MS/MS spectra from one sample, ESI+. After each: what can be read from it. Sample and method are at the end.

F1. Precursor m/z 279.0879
1) m/z 121.0640 | h 100 | ion C8H9O+
2) m/z 93.0692 | h 25 | ion C7H9+
3) m/z 166.9971 | h 15
4) m/z 123.0068 | h 13
5) m/z 71.0124 | h 11 | ion C3H3O2+
6) m/z 99.0063 | h 8 | ion C4H3O3+
7) m/z 91.0542 | h 4 | ion C7H7+
8) m/z 95.0852 | h 4 | ion C7H11+
9) m/z 139.0021 | h 4
10) m/z 43.0168 | h 4
-> C14H15O6+; most likely C14H14O6 as [M+H]+. No structure assigned. (p = 0.83). Eluted at 4.9 min.

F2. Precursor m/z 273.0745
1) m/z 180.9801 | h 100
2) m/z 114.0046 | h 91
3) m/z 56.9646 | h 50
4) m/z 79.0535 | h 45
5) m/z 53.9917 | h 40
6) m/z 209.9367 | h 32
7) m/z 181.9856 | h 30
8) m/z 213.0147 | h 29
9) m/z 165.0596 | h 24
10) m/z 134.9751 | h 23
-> Ion formula probably C13H14NaO5+. This ion alone may not settle the call. Much of the strong signal is not assigned to this ion. Eluted at 4.7 min.

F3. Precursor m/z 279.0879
1) m/z 77.0385 | h 100 | ion C6H5+
2) m/z 93.0694 | h 62 | ion C7H9+
3) m/z 91.0534 | h 60 | ion C7H7+
4) m/z 71.0125 | h 48 | ion C3H3O2+
5) m/z 103.0533 | h 38 | ion C8H7+
6) m/z 68.9963 | h 30 | ion C3HO2+
7) m/z 121.0640 | h 27 | ion C8H9O+
8) m/z 43.0171 | h 17 | ion C2H3O+
9) m/z 123.0071 | h 16
10) m/z 95.0127 | h 11 | ion C5H3O2+
-> C14H15O6+; most likely C14H14O6 as [M+H]+. No structure assigned. (p = 0.77). Eluted at 4.8 min.

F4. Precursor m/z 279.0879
1) m/z 121.0640 | h 100 | ion C8H9O+
2) m/z 93.0693 | h 31 | ion C7H9+
3) m/z 166.9972 | h 22
4) m/z 123.0070 | h 19
5) m/z 71.0126 | h 19 | ion C3H3O2+
6) m/z 215.0705 | h 8 | ion C13H11O3+
7) m/z 95.0849 | h 8 | ion C7H11+
8) m/z 77.0384 | h 7 | ion C6H5+
9) m/z 99.0067 | h 7 | ion C4H3O3+
10) m/z 91.0534 | h 6 | ion C7H7+
-> C14H15O6+; most likely C14H14O6 as [M+H]+. No structure assigned. (p = 0.84). Eluted at 4.7 min.

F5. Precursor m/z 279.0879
1) m/z 77.0384 | h 100 | ion C6H5+
2) m/z 91.0535 | h 81 | ion C7H7+
3) m/z 93.0694 | h 68 | ion C7H9+
4) m/z 68.9969 | h 30 | ion C3HO2+
5) m/z 103.0533 | h 24 | ion C8H7+
6) m/z 43.0169 | h 24 | ion C2H3O+
7) m/z 121.0641 | h 22 | ion C8H9O+
8) m/z 71.0124 | h 21 | ion C3H3O2+
9) m/z 123.0069 | h 12
10) m/z 99.0067 | h 11 | ion C4H3O3+
-> C14H15O6+; most likely C14H14O6 as [M+H]+. No structure assigned. (p = 0.78). Eluted at 4.7 min.

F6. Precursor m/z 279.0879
1) m/z 121.0642 | h 100 | ion C8H9O+
2) m/z 93.0691 | h 26 | ion C7H9+
3) m/z 166.9975 | h 18
4) m/z 91.0538 | h 12 | ion C7H7+
5) m/z 71.0123 | h 11 | ion C3H3O2+
6) m/z 139.0030 | h 10
7) m/z 173.0596 | h 9 | ion C11H9O2+
8) m/z 123.0066 | h 9
9) m/z 99.0059 | h 7
10) m/z 95.0867 | h 5
-> C14H15O6+; most likely C14H14O6 as [M+H]+. No structure assigned. (p = 0.83). Eluted at 5.0 min.

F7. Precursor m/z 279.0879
1) m/z 77.0384 | h 100 | ion C6H5+
2) m/z 91.0536 | h 80 | ion C7H7+
3) m/z 93.0694 | h 73 | ion C7H9+
4) m/z 121.0642 | h 38 | ion C8H9O+
5) m/z 43.0168 | h 24 | ion C2H3O+
6) m/z 71.0124 | h 21 | ion C3H3O2+
7) m/z 68.9968 | h 20 | ion C3HO2+
8) m/z 103.0542 | h 19 | ion C8H7+
9) m/z 123.0072 | h 16
10) m/z 95.0125 | h 14 | ion C5H3O2+
-> C14H15O6+; most likely C14H14O6 as [M+H]+. No structure assigned. (p = 0.77). Eluted at 4.8 min.

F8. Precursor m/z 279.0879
1) m/z 121.0639 | h 100 | ion C8H9O+
2) m/z 93.0693 | h 42 | ion C7H9+
3) m/z 166.9973 | h 40
4) m/z 71.0123 | h 25 | ion C3H3O2+
5) m/z 123.0070 | h 22
6) m/z 173.0582 | h 12 | ion C11H9O2+
7) m/z 191.0701 | h 11 | ion C11H11O3+
8) m/z 201.0553 | h 11
9) m/z 189.0528 | h 7 | ion C11H9O3+
10) m/z 91.0539 | h 7 | ion C7H7+
-> C14H15O6+; most likely C14H14O6 as [M+H]+. No structure assigned. (p = 0.83). Eluted at 4.9 min.

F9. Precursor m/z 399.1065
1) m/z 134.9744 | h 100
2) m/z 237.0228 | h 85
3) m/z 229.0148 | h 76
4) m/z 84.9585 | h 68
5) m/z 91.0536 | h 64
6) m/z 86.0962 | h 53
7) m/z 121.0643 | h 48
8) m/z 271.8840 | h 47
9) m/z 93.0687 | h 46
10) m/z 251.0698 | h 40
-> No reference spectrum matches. Ranked ion formulas (unconfirmed): C17H23N2O5S2+ (score 0.11, explains 84%). Small ions: 91.0536 C7H7+, 86.0962 C5H12N+. Eluted at 4.7 min.

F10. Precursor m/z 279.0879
1) m/z 121.0642 | h 100 | ion C8H9O+
2) m/z 93.0692 | h 49 | ion C7H9+
3) m/z 166.9974 | h 29
4) m/z 123.0068 | h 17
5) m/z 71.0123 | h 14 | ion C3H3O2+
6) m/z 99.0068 | h 10 | ion C4H3O3+
7) m/z 91.0538 | h 8 | ion C7H7+
8) m/z 77.0381 | h 7 | ion C6H5+
9) m/z 173.0593 | h 5 | ion C11H9O2+
10) m/z 187.0752 | h 5 | ion C12H11O2+
-> C14H15O6+; most likely C14H14O6 as [M+H]+. No structure assigned. (p = 0.84). Eluted at 4.8 min.

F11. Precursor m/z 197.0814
1) m/z 127.0385 | h 100 | ion C6H7O3+ (*Oc1c(C)occc1=O)
2) m/z 71.0488 | h 51 | ion C4H7O+ (*C(=O)C(C)C)
3) m/z 43.0168 | h 47 | ion C2H3O+
4) m/z 109.0272 | h 44 | ion C6H5O2+ (*c1c(C)occc1=O)
5) m/z 67.0182 | h 35 | ion C4H3O+
6) m/z 53.0381 | h 34 | ion C4H5+
7) m/z 57.0324 | h 25 | ion C3H5O+
8) m/z 43.0531 | h 21 | ion C3H7+
9) m/z 83.0486 | h 19 | ion C5H7O+
10) m/z 71.0124 | h 18 | ion C3H3O2+
-> Likely Maltyl isobutyrate, Cc1occc(=O)c1OC(=O)C(C)C (C10H12O4, [M+H]+). Likely class: Pyrans. (p = 0.72). Eluted at 4.9 min.
Chance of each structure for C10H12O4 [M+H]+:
Maltyl isobutyrate, Cc1occc(=O)c1OC(=O)C(C)C, p=72%
(2-methyl-4-oxopyran-3-yl) butanoate, CCCC(=O)Oc1c(C)occc1=O, p=4%
none of these, p=24%

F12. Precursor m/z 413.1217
1) m/z 137.0226 | h 100 | ion C7H5O3+
2) m/z 387.7798 | h 64
3) m/z 81.0330 | h 63 | ion C5H5O+
4) m/z 154.0771 | h 59 | ion C12H10+•
5) m/z 197.0271 | h 57 | ion C5H9O8+
6) m/z 145.0648 | h 52 | ion C10H9O+
7) m/z 127.0369 | h 41 | ion C4H8NaO3+
8) m/z 215.9788 | h 28
9) m/z 140.9603 | h 21
10) m/z 279.0645 | h 16 | ion C17H11O4+
-> Ion formula probably C20H22NaO8+. (p = 0.65). Eluted at 4.8 min.
Chance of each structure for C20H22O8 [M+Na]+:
6-(3,4-dihydroxybenzoyl)oxyhexyl 3,4-dihydroxybenzoate, O=C(OCCCCCCOC(=O)c1ccc(O)c(O)c1)c1ccc(O)c(O)c1, p=13%
none of these, p=87%

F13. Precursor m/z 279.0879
1) m/z 121.0641 | h 100 | ion C8H9O+
2) m/z 93.0692 | h 27 | ion C7H9+
3) m/z 166.9973 | h 21
4) m/z 71.0125 | h 15 | ion C3H3O2+
5) m/z 123.0071 | h 14
6) m/z 99.0069 | h 8 | ion C4H3O3+
7) m/z 215.0708 | h 5 | ion C13H11O3+
8) m/z 187.0755 | h 4 | ion C12H11O2+
9) m/z 201.0546 | h 4 | ion C12H9O3+
10) m/z 173.0588 | h 4 | ion C11H9O2+
-> C14H15O6+; most likely C14H14O6 as [M+H]+. No structure assigned. (p = 0.84). Eluted at 4.7 min.

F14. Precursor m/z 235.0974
1) m/z 91.0535 | h 100 | ion C7H7+
2) m/z 77.0385 | h 75 | ion C6H5+
3) m/z 55.0175 | h 61 | ion C3H3O+
4) m/z 79.0542 | h 47 | ion C6H7+
5) m/z 93.0690 | h 43 | ion C7H9+
6) m/z 43.0168 | h 37 | ion C2H3O+
7) m/z 53.0382 | h 33 | ion C4H5+
8) m/z 105.0693 | h 32 | ion C8H9+
9) m/z 115.0551 | h 29
10) m/z 116.0621 | h 25 | ion C9H8+•
-> C13H15O4+; most likely C13H14O4 as [M+H]+. No structure assigned. (p = 0.89). Eluted at 4.8 min.
Chance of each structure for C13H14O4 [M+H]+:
O=C(CO)C1=COC=C(CC2=CC=CCC2)O1, p=10%
none of these, p=90%

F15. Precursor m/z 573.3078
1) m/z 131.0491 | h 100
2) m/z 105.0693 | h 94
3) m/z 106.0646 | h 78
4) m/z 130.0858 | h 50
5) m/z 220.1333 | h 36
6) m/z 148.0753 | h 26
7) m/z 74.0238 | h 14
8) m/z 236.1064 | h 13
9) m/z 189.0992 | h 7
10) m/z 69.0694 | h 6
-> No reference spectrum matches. No formula scored well. Small ions: 106.0646 C7H8N+, 105.0693 C8H9+, 74.0238 C2H4NO2+, 69.0694 C5H9+. Eluted at 4.7 min.

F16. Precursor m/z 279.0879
1) m/z 93.0694 | h 100 | ion C7H9+
2) m/z 77.0385 | h 66 | ion C6H5+
3) m/z 68.9969 | h 47 | ion C3HO2+
4) m/z 121.0642 | h 39 | ion C8H9O+
5) m/z 43.0174 | h 32 | ion C2H3O+
6) m/z 103.0537 | h 29 | ion C8H7+
7) m/z 91.0534 | h 26 | ion C7H7+
8) m/z 123.0068 | h 25
9) m/z 95.0126 | h 24 | ion C5H3O2+
10) m/z 99.0081 | h 22 | ion C4H3O3+
-> C14H15O6+; most likely C14H14O6 as [M+H]+. No structure assigned. (p = 0.77). Eluted at 4.9 min.

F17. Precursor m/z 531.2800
1) m/z 402.2379 | h 100 | ion C22H32N3O4+
2) m/z 301.1893 | h 43
3) m/z 347.1837 | h 37
4) m/z 386.2367 | h 36
5) m/z 448.2379 | h 34 | ion C21H35N3NaO6+
6) m/z 152.0320 | h 33 | ion C5H7NNaO3+
7) m/z 86.0961 | h 23 | ion C5H12N+
8) m/z 217.1026 | h 20
9) m/z 248.9436 | h 18
10) m/z 85.0476 | h 18
-> C25H40N4NaO7+; most likely C25H40N4O7 as [M+Na]+. No structure assigned. Likely class: Carboxylic acids and derivatives. This scan alone may not settle the call. (p = 0.89). Eluted at 4.9 min.

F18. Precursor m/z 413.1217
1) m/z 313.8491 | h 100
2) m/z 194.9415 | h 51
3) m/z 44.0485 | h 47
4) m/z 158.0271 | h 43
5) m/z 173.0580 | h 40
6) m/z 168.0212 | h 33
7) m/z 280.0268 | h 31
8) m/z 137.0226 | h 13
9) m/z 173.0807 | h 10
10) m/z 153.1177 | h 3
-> Ion formula probably C20H22NaO8+. This scan alone may not settle the call. Much of the strong signal is not assigned to this ion. Eluted at 4.9 min.

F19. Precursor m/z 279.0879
1) m/z 121.0642 | h 100 | ion C8H9O+
2) m/z 93.0693 | h 35 | ion C7H9+
3) m/z 166.9974 | h 22
4) m/z 123.0071 | h 15
5) m/z 71.0125 | h 15 | ion C3H3O2+
6) m/z 99.0073 | h 7 | ion C4H3O3+
7) m/z 139.0025 | h 6
8) m/z 91.0536 | h 5 | ion C7H7+
9) m/z 201.0544 | h 4 | ion C12H9O3+
10) m/z 173.0593 | h 4 | ion C11H9O2+
-> C14H15O6+; most likely C14H14O6 as [M+H]+. No structure assigned. (p = 0.84). Eluted at 4.6 min.

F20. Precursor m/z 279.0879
1) m/z 121.0641 | h 100 | ion C8H9O+
2) m/z 93.0693 | h 31 | ion C7H9+
3) m/z 123.0070 | h 19
4) m/z 166.9974 | h 19
5) m/z 71.0124 | h 12 | ion C3H3O2+
6) m/z 99.0068 | h 8 | ion C4H3O3+
7) m/z 77.0384 | h 8 | ion C6H5+
8) m/z 215.0689 | h 5 | ion C13H11O3+
9) m/z 139.0024 | h 5
10) m/z 103.0534 | h 4 | ion C8H7+
-> C14H15O6+; most likely C14H14O6 as [M+H]+. No structure assigned. (p = 0.84). Eluted at 4.7 min.

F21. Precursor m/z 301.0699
1) m/z 206.9896 | h 100 | ion C7H4NaO6+
2) m/z 301.0690 | h 35 | ion C14H14NaO6+ precursor
3) m/z 239.0542 | h 5 | ion C11H11O6+
4) m/z 259.0226 | h 4
5) m/z 259.0563 | h 4
6) m/z 262.0010 | h 4
7) m/z 257.0687 | h 3
8) m/z 125.0236 | h 2
9) m/z 207.0870 | h 1
-> Ion formula probably C14H14NaO6+. This ion alone may not settle the call. (p = 0.87). Eluted at 4.7 min.

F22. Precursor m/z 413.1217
1) m/z 413.1222 | h 100 | ion C20H22NaO8+ precursor
2) m/z 277.1049 | h 63
3) m/z 259.0951 | h 13 | ion C15H15O4+
4) m/z 287.0541 | h 10 | ion C15H11O6+
5) m/z 187.0984 | h 9
6) m/z 290.0950 | h 8
7) m/z 201.0497 | h 5
8) m/z 404.6768 | h 5
9) m/z 260.9680 | h 4
10) m/z 137.0230 | h 4 | ion C7H5O3+
-> Ion formula probably C20H22NaO8+. This scan alone may not settle the call. (p = 0.71). Eluted at 4.9 min.

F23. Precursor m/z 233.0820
1) m/z 125.0232 | h 100 | ion C6H5O3+
2) m/z 43.0171 | h 44 | ion C2H3O+
3) m/z 81.0695 | h 36 | ion C6H9+
4) m/z 109.0640 | h 24 | ion C7H9O+
5) m/z 163.0760 | h 22
6) m/z 91.0534 | h 16 | ion C7H7+
7) m/z 107.0122 | h 15
8) m/z 135.0801 | h 13 | ion C9H11O+
9) m/z 121.0638 | h 12 | ion C8H9O+
10) m/z 55.0174 | h 12 | ion C3H3O+
-> C13H13O4+; most likely C13H12O4 as [M+H]+. No structure assigned. (p = 0.76). Eluted at 4.7 min.

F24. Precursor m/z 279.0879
1) m/z 77.0384 | h 100 | ion C6H5+
2) m/z 93.0690 | h 95 | ion C7H9+
3) m/z 91.0533 | h 77 | ion C7H7+
4) m/z 103.0535 | h 52 | ion C8H7+
5) m/z 121.0642 | h 38 | ion C8H9O+
6) m/z 43.0169 | h 36 | ion C2H3O+
7) m/z 68.9970 | h 34 | ion C3HO2+
8) m/z 71.0126 | h 25 | ion C3H3O2+
9) m/z 123.0066 | h 23
10) m/z 99.0066 | h 19 | ion C4H3O3+
-> C14H15O6+; most likely C14H14O6 as [M+H]+. No structure assigned. (p = 0.77). Eluted at 4.9 min.

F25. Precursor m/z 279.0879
1) m/z 77.0383 | h 100 | ion C6H5+
2) m/z 91.0535 | h 94 | ion C7H7+
3) m/z 93.0693 | h 83 | ion C7H9+
4) m/z 121.0641 | h 56 | ion C8H9O+
5) m/z 68.9969 | h 42 | ion C3HO2+
6) m/z 103.0540 | h 31 | ion C8H7+
7) m/z 71.0122 | h 29 | ion C3H3O2+
8) m/z 43.0171 | h 25 | ion C2H3O+
9) m/z 123.0071 | h 16
10) m/z 99.0074 | h 14 | ion C4H3O3+
-> C14H15O6+; most likely C14H14O6 as [M+H]+. No structure assigned. (p = 0.78). Eluted at 4.7 min.

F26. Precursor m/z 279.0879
1) m/z 121.0641 | h 100 | ion C8H9O+
2) m/z 93.0694 | h 32 | ion C7H9+
3) m/z 166.9976 | h 23
4) m/z 123.0072 | h 17
5) m/z 71.0125 | h 17 | ion C3H3O2+
6) m/z 77.0383 | h 7 | ion C6H5+
7) m/z 139.0018 | h 7
8) m/z 95.0842 | h 5 | ion C7H11+
9) m/z 187.0749 | h 5 | ion C12H11O2+
10) m/z 99.0073 | h 5 | ion C4H3O3+
-> C14H15O6+; most likely C14H14O6 as [M+H]+. No structure assigned. (p = 0.84). Eluted at 4.8 min.

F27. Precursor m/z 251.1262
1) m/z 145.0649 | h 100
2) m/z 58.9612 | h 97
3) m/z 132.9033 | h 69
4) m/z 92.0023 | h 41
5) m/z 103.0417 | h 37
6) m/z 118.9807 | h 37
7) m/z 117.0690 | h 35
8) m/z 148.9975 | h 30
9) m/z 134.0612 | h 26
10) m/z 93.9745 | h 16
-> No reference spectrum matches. No formula scored well. Small ions: 117.0690 C9H9+. Eluted at 4.9 min.

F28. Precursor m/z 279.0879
1) m/z 121.0639 | h 100 | ion C8H9O+
2) m/z 93.0693 | h 36 | ion C7H9+
3) m/z 71.0126 | h 19 | ion C3H3O2+
4) m/z 166.9969 | h 17
5) m/z 123.0074 | h 12
6) m/z 77.0385 | h 9 | ion C6H5+
7) m/z 215.0702 | h 9 | ion C13H11O3+
8) m/z 139.0029 | h 8
9) m/z 99.0066 | h 6 | ion C4H3O3+
10) m/z 187.0750 | h 4
-> C14H15O6+; most likely C14H14O6 as [M+H]+. No structure assigned. (p = 0.83). Eluted at 4.8 min.

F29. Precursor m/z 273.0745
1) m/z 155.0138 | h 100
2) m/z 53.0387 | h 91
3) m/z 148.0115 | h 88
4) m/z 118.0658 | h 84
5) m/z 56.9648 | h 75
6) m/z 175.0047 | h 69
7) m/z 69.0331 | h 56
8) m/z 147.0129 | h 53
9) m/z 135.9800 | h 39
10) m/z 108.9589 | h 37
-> Composition C13H14NaO5+; not identified further. This ion alone may not settle the call. Eluted at 4.7 min.

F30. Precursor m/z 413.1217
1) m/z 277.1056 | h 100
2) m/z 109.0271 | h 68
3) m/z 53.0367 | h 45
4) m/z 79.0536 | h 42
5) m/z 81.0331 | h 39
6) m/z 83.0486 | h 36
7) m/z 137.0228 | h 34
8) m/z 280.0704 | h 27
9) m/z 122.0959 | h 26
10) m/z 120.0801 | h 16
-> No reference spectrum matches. No formula scored well. Small ions: 122.0959 C8H12N+, 120.0801 C8H10N+, 79.0536 C6H7+. Eluted at 4.7 min.

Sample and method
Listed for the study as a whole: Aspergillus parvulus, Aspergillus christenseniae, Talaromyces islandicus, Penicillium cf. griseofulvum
Acquired on: 6545 Q-TOF LC/MS
Dataset: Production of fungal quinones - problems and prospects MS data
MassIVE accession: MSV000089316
